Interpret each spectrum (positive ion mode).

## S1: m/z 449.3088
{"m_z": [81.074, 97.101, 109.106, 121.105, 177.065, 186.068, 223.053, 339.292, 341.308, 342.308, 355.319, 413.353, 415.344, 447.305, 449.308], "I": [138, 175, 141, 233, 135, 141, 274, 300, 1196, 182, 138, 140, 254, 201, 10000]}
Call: Tentative composition C28H42NaO3+. Another ion of the same compound would help confirm this. Eluted at 480 s.

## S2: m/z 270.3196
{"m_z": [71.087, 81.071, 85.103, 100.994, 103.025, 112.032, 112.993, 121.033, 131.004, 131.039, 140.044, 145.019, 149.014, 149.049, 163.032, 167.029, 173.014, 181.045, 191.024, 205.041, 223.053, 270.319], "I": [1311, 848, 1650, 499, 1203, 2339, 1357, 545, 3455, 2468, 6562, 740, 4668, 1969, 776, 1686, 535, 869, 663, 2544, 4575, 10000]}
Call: Tentative composition C18H40N+. A better scan would help confirm this. Some main peaks are unassigned, so the spectrum may be mixed. Eluted at 467 s.

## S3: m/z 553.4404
{"m_z": [71.088, 85.103, 87.046, 89.062, 90.067, 107.072, 111.119, 113.134, 117.094, 133.088, 134.093, 177.066, 177.114, 178.119, 184.078, 221.141, 283.181, 310.195, 318.213, 327.207, 371.234, 551.365], "I": [864, 2023, 505, 7212, 483, 477, 434, 762, 495, 10000, 723, 438, 5303, 489, 472, 812, 458, 760, 603, 448, 847, 1268], "label": ["", "C6H13+", "C4H7O2+", "", "", "C4H11O3+", "C8H15+", "C8H17+", "C6H13O2+", "", "", "C9H9N2O2+", "", "", "C12H10NO+", "", "", "", "", "C14H31O8+", "", ""]}
Call: Tentative composition C28H61N2O8+. Another ion of the same compound would help confirm this. Estimated probability 0.60. Eluted at 440 s.

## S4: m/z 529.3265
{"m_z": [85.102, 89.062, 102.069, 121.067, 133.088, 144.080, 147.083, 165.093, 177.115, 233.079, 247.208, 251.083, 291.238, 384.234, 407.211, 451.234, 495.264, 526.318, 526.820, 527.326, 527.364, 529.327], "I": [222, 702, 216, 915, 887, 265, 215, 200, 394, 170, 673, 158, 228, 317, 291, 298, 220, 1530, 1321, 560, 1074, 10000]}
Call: Tentative composition C26H51NaO7P+. Another ion of the same compound would help confirm this. Eluted at 424 s.

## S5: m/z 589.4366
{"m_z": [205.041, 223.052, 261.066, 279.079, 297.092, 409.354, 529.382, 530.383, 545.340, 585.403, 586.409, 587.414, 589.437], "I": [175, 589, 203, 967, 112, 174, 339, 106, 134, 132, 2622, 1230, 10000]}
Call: Tentative composition C30H62NaO9+. Another ion of the same compound would help confirm this. Eluted at 473 s.

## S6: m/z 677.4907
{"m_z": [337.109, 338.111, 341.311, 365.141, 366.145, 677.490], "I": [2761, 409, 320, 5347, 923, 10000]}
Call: Tentative composition C34H70NaO11+. Another ion of the same compound would help confirm this. Eluted at 482 s.

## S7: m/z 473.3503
{"m_z": [87.046, 89.061, 102.072, 131.073, 133.088, 177.063, 177.115, 207.057, 251.081, 277.104, 289.165, 310.195, 450.297, 471.344, 473.353], "I": [60, 180, 65, 63, 199, 68, 101, 69, 52, 57, 60, 75, 68, 70, 10000], "label": ["C4H7O2+", "", "", "", "", "", "", "", "", "", "C12H26NaO6+", "", "", "", "C24H50NaO7+ (precursor)"]}
Call: C24H50NaO7+; most likely C24H50O7 as [M+Na]+. No structure assigned. A better scan would help confirm this. Estimated probability 0.76. Eluted at 443 s.
Chance of each structure for C24H50O7 [M+Na]+: Hexaethylene glycol monododecyl ether, CCCCCCCCCCCCOCCOCCOCCOCCOCCOCCO: 0.33 | something else: 0.67

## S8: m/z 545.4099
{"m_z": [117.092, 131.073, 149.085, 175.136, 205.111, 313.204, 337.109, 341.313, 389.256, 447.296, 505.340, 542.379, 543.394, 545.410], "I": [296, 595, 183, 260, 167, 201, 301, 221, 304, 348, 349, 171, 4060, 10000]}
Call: Tentative composition C28H58NaO8+. Another ion of the same compound would help confirm this. Eluted at 476 s.

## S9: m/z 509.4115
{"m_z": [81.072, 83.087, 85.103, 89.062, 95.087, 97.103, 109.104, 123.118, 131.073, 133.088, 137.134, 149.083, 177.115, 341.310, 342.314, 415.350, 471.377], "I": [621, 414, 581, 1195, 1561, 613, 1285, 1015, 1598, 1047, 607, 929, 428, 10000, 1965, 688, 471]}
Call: Tentative composition C27H57O8+. A better scan would help confirm this. Eluted at 459 s.

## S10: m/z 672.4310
{"m_z": [87.047, 89.062, 121.067, 133.089, 144.080, 147.083, 149.099, 165.094, 166.094, 177.116, 221.142, 247.210, 248.213, 291.238, 292.242, 363.183, 407.211, 451.239, 495.266, 647.378, 647.881, 669.399], "I": [1312, 6431, 2930, 10000, 3372, 2197, 1355, 2209, 2317, 5669, 1749, 7510, 1694, 4980, 1549, 1498, 3677, 4241, 2930, 1494, 1187, 1635], "label": ["", "C4H9O2+", "C8H9O+", "", "", "C10H11O+", "", "", "", "", "", "", "", "", "", "C20H27O6+", "", "", "", "", "", ""]}
Call: Tentative composition C35H62NO11+. This spectrum alone may not be enough to confirm it. Estimated probability 0.53. Eluted at 419 s.

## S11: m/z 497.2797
{"m_z": [85.106, 89.061, 133.089, 140.044, 148.027, 177.114, 239.025, 273.177, 283.181, 293.138, 295.051, 297.052, 367.140, 367.211, 395.208, 423.209, 437.254, 441.215, 442.219, 495.179, 495.333, 497.280], "I": [119, 294, 509, 119, 140, 251, 111, 160, 208, 190, 199, 150, 164, 174, 439, 173, 159, 1277, 339, 274, 288, 10000], "label": ["", "C4H9O2+", "", "", "", "C8H17O4+", "", "", "", "C14H22NaO5+", "", "", "C16H24NaO8+", "", "", "", "C22H38NaO7+ loss of C2H4O2", "C20H34NaO9+ loss of C4H8", "", "", "", "C24H42NaO9+ (precursor)"]}
Call: Tentative composition C24H42NaO9+. A better scan would help confirm this. Estimated probability 0.69. Eluted at 464 s.

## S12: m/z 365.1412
{"m_z": [163.078, 243.103, 318.185, 335.196, 365.142], "I": [393, 334, 304, 389, 10000], "label": ["C10H11O2+", "", "", "", ""]}
Call: C20H22NaO5+; most likely C20H22O5 as [M+Na]+. No structure assigned. A better scan would help confirm this. Estimated probability 0.82. Eluted at 463 s.
Chance of each structure for C20H22O5 [M+Na]+: Di(propylene glycol) dibenzoate, CC(COCC(C)OC(=O)c1ccccc1)OC(=O)c1ccccc1: 0.23 | 2-(2-benzoyloxypropoxy)propyl benzoate, CC(COC(=O)c1ccccc1)OCC(C)OC(=O)c1ccccc1: 0.16 | 3-(3-benzoyloxypropoxy)propyl benzoate, O=C(OCCCOCCCOC(=O)c1ccccc1)c1ccccc1: 0.12 | 2-(1-benzoyloxypropan-2-yloxy)propyl benzoate, CC(COC(=O)c1ccccc1)OC(C)COC(=O)c1ccccc1: 0.05 | something else: 0.44

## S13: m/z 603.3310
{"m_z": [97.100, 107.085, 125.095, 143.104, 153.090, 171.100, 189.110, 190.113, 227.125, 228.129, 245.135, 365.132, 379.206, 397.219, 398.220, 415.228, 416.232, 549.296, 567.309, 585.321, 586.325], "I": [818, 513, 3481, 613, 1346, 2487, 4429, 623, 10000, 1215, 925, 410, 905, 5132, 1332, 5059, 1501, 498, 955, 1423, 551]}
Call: Tentative composition C30H49O12+. What was isolated is the M+2 isotope of that ion. Eluted at 350 s.

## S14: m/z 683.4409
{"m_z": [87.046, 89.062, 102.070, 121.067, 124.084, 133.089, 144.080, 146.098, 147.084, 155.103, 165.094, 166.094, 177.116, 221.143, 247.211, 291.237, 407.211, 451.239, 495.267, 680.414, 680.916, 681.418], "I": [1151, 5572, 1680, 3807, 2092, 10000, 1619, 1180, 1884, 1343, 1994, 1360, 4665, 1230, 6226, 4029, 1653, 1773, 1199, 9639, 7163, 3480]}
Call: Tentative composition C35H64NaO11+. A better scan would help confirm this. Eluted at 418 s.

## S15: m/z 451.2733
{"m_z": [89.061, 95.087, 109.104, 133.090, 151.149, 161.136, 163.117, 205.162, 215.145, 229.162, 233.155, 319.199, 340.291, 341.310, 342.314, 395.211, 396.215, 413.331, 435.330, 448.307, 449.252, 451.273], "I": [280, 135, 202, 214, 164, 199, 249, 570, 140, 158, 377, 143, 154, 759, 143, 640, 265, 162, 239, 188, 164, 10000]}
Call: Tentative composition C23H40NaO7+. Another ion of the same compound would help confirm this. Eluted at 472 s.

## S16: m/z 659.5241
{"m_z": [85.103, 89.062, 99.119, 113.134, 117.094, 127.150, 131.073, 133.089, 134.092, 177.115, 178.118, 183.214, 221.142, 271.267, 315.295, 341.311, 342.316, 459.286, 641.495, 642.498, 657.430, 659.526], "I": [1021, 4744, 651, 643, 734, 979, 706, 10000, 524, 4668, 496, 1057, 1257, 688, 868, 643, 776, 1011, 2544, 846, 1080, 1234], "label": ["C6H13+", "", "C7H15+", "C8H17+", "", "C9H19+", "C6H11O3+", "", "", "", "", "C13H27+", "C10H21O5+", "C17H35O2+", "C19H39O3+", "", "", "", "", "", "", "C39H72NaO6+ (precursor)"]}
Call: Tentative composition C39H72NaO6+. Eluted at 441 s.

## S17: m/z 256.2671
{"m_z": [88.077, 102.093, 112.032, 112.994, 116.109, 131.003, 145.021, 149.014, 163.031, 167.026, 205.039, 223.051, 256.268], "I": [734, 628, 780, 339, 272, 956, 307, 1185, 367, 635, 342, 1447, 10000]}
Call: Tentative composition C16H34NO+. A better scan would help confirm this. Eluted at 469 s.

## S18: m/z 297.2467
{"m_z": [67.057, 79.057, 81.072, 83.087, 91.055, 93.071, 95.088, 107.088, 109.103, 121.103, 123.119, 127.113, 135.119, 149.134, 155.146, 169.125, 169.162, 170.128, 177.064, 183.141, 251.240, 279.236], "I": [964, 797, 3083, 698, 641, 1614, 4092, 1396, 2454, 924, 676, 692, 1671, 622, 2196, 10000, 673, 1053, 781, 927, 587, 743], "label": ["", "", "C6H9+", "C6H11+", "C7H7+", "C7H9+", "C7H11+", "C8H11+", "C8H13+", "C9H13+", "C9H15+", "C8H15O+", "C10H15+", "C11H17+", "", "C10H17O2+", "", "", "", "C11H19O2+", "C17H31O+ loss of CH2O2", "C18H31O2+ loss of H2O"]}
Call: Tentative composition C18H33O3+. A better scan would help confirm this. Estimated probability 0.85. Eluted at 423 s.

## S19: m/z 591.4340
{"m_z": [411.367, 412.371, 413.374, 589.436], "I": [10000, 3164, 467, 1072], "label": ["C29H47O+", "", "", ""]}
Call: Tentative composition C35H59O7+. A better scan would help confirm this. Estimated probability 0.66. Eluted at 480 s.
Chance of each structure for C35H58O7 [M+H]+: CCC(CCC(C)C1CCC2C3C(=O)C=C4CC(OC5OC(CO)C(O)C(O)C5O)CCC4(C)C3CCC12C)C(C)C: 0.18 | something else: 0.82

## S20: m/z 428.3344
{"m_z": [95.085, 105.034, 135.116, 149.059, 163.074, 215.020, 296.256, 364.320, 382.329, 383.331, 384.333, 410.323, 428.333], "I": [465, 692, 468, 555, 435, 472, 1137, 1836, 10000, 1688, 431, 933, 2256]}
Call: Tentative composition C24H46NO5+. A better scan would help confirm this. Eluted at 346 s.

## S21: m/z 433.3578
{"m_z": [81.072, 83.087, 95.087, 97.103, 109.103, 111.118, 123.119, 131.072, 137.134, 249.260, 341.310, 342.313, 415.345], "I": [1169, 534, 1998, 704, 2271, 439, 942, 455, 770, 721, 10000, 2242, 510], "label": ["C6H9+", "C6H11+", "C7H11+", "C7H13+", "C8H13+", "C8H15+", "C9H15+", "C6H11O3+", "C10H17+", "", "C21H41O3+ loss of C3H8O3", "", "C24H47O5+ loss of H2O"]}
Call: Tentative composition C24H49O6+. A better scan would help confirm this. Estimated probability 0.62. Eluted at 485 s.
Chance of each structure for C24H48O6 [M+H]+: 3-(2,3-Dihydroxypropoxy)-2-hydroxypropyl stearate, CCCCCCCCCCCCCCCCCC(=O)OCC(O)COCC(O)CO: 0.30 | [2-(2,3-dihydroxypropoxy)-3-hydroxypropyl] octadecanoate, CCCCCCCCCCCCCCCCCC(=O)OCC(CO)OCC(O)CO: 0.05 | something else: 0.65

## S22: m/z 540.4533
{"m_z": [89.061, 99.118, 115.077, 117.092, 131.074, 133.088, 149.085, 165.094, 177.113, 197.229, 241.260, 264.273, 285.279, 300.287, 311.189, 327.206, 355.325, 523.432, 537.377, 538.387, 538.425, 540.452], "I": [6709, 931, 2837, 914, 2258, 10000, 742, 853, 5093, 1500, 1250, 1940, 888, 931, 819, 1742, 1888, 2275, 767, 1060, 793, 1104], "label": ["", "C7H15+", "C6H11O2+", "C6H13O2+", "", "", "", "C10H13O2+", "", "C14H29+", "", "C18H34N+", "C18H37O2+", "", "", "C14H31O8+", "", "", "", "", "", "C28H62NO8+ (precursor)"]}
Call: Ion formula C28H62NO8+; adduct and structure open. A better scan would help confirm this. Estimated probability 0.94. Eluted at 486 s.

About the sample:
Organism or sample type: Homo sapiens
Mass spectrometer: maXis
Study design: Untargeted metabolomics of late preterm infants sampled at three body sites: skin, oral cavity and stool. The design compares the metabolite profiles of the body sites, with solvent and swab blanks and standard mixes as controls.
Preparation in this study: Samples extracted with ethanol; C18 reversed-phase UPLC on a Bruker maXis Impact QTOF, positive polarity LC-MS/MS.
Method: C18 RP-UPLC maXis Impact positive mode
Clinical group: healthy late preterm infant
Material: feces
Tags: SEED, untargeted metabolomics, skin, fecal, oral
